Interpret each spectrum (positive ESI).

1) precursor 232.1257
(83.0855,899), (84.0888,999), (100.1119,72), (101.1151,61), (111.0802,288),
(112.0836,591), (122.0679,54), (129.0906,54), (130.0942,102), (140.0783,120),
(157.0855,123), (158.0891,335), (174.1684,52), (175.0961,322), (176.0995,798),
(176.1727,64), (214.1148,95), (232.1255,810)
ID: The ion is C11H19O5+. What was isolated is the M+1 isotope of that ion. RT = 2.6 min

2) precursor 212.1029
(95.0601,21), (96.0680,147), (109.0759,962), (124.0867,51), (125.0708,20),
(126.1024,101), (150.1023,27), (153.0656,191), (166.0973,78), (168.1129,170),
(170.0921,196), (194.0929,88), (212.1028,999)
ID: Likely N-Acetyl-3-methylhistidine, CC(=O)NC(Cc1cncn1C)C(=O)O (C9H13N3O3, [M+H]+). Estimated probability 0.71. RT = 0.4 min.
Peak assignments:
- 212.1028 C9H14N3O3+ precursor
- 194.0929 C9H12N3O2+
- 170.0921 C7H12N3O2+
- 168.1129 C8H14N3O+
- 166.0973 C8H12N3O+
- 153.0656 C7H9N2O2+
- 126.1024 C6H12N3+
- 124.0867 C6H10N3+
- 109.0759 C6H9N2+
Ranked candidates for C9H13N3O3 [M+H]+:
- N-Acetyl-3-methylhistidine, CC(=O)NC(Cc1cncn1C)C(=O)O (0.71)
- N-Acetyl-1-methyl-histidine, CC(=O)NC(Cc1cn(C)cn1)C(=O)O (0.07)
- none of these (0.22)

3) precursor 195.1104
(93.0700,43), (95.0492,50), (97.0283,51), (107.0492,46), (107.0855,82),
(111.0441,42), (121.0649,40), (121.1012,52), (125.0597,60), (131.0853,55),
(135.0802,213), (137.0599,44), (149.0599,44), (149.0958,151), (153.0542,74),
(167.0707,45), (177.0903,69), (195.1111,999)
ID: Unknown. RT = 0.7 min

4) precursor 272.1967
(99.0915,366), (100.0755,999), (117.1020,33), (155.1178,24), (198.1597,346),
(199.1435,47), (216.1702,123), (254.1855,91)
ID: Tentatively CCC(=O)NCCN(CCNC(=O)CC)C(=O)CC (C13H25N3O3, [M+H]+). Estimated probability 0.50. RT = 1.8 min.
Peak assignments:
- 254.1855 C13H24N3O2+
- 216.1702 C10H22N3O2+
- 199.1435 C10H19N2O2+
- 198.1597 C10H20N3O+
- 100.0755 C5H10NO+
- 99.0915 C5H11N2+
Ranked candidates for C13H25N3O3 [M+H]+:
- CCC(=O)NCCN(CCNC(=O)CC)C(=O)CC (0.50)
- none of these (0.50)

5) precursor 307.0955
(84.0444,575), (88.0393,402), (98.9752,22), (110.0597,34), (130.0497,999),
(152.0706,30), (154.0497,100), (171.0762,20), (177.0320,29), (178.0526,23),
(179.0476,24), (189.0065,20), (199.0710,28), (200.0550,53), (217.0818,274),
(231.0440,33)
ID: Tentatively Glutamyl-S-(C3H5)-Cysteine sulfoxide, CC=C[S+]([O-])CC(NC(=O)CCC(N)C(=O)O)C(=O)O (C11H18N2O6S, [M+H]+). Estimated probability 0.59. RT = 0.5 min.
Peak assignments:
- 217.0818 C8H13N2O5+
- 200.0550 C8H10NO5+
- 154.0497 C7H8NO3+
- 130.0497 C5H8NO3+
- 88.0393 C3H6NO2+
- 84.0444 C4H6NO+
Ranked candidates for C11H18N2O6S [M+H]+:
- Glutamyl-S-(C3H5)-Cysteine sulfoxide, CC=C[S+]([O-])CC(NC(=O)CCC(N)C(=O)O)C(=O)O (0.59)
- none of these (0.41)

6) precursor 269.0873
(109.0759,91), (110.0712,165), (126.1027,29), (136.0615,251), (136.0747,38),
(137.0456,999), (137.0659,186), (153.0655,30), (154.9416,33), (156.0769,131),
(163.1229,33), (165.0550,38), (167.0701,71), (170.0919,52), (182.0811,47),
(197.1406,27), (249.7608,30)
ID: Likely Inosine, O=c1nc[nH]c2c1ncn2C1OC(CO)C(O)C1O (C10H12N4O5, [M+H]+). Estimated probability 0.84. RT = 0.5 min.
Peak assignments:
- 182.0811 C9H12NO3+
- 170.0919 C7H12N3O2+
- 156.0769 C6H10N3O2+
- 137.0456 C5H5N4O+
- 110.0712 C5H8N3+
- 109.0759 C6H9N2+
Ranked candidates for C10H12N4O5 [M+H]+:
- Inosine, O=c1nc[nH]c2c1ncn2C1OC(CO)C(O)C1O (0.84)
- none of these (0.16)

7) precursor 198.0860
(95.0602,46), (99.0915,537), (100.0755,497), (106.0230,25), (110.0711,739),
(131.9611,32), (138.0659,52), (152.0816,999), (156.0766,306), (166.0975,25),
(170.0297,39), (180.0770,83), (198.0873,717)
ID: Likely N-Acetylhistidine, CC(=O)NC(Cc1cnc[nH]1)C(=O)O (C8H11N3O3, [M+H]+). Class: Carboxylic acids and derivatives. Estimated probability 0.88. RT = 0.4 min.
Peak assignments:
- 198.0873 C8H12N3O3+ precursor
- 180.0770 C8H10N3O2+
- 156.0766 C6H10N3O2+
- 152.0816 C7H10N3O+
- 138.0659 C6H8N3O+
- 110.0711 C5H8N3+ histidine immonium
- 100.0755 C5H10NO+
- 99.0915 C5H11N2+
- 95.0602 C5H7N2+
Ranked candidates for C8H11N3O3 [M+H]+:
- N-Acetylhistidine, CC(=O)NC(Cc1cnc[nH]1)C(=O)O (0.88)
- none of these (0.12)

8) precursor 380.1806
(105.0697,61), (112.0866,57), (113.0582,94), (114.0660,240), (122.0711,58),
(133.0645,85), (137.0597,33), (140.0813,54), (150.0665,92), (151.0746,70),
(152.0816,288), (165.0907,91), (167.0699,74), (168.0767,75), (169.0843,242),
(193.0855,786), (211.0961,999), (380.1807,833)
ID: Best ion formula, uncertain: C18H26N3O6+. Estimated probability 0.62. RT = 2.5 min.
Peak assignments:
- 380.1807 C18H26N3O6+ precursor
- 211.0961 C11H15O4+
- 193.0855 C11H13O3+
- 169.0843 C7H11N3O2+•
- 168.0767 C7H10N3O2+
- 167.0699 C9H11O3+
- 165.0907 C10H13O2+
- 152.0816 C7H10N3O+
- 151.0746 C9H11O2+
- 150.0665 C7H8N3O+
- 140.0813 C6H10N3O+
- 133.0645 C9H9O+
- 122.0711 C6H8N3+
- 114.0660 C4H8N3O+
- 112.0866 C5H10N3+
- 105.0697 C8H9+

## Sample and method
Source given for the study: Homo sapiens
Instrument: Q Exactive
Preparation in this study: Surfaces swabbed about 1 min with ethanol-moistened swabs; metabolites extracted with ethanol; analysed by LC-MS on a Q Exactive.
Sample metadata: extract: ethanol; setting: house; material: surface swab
Project: Homechem LCMS data
MassIVE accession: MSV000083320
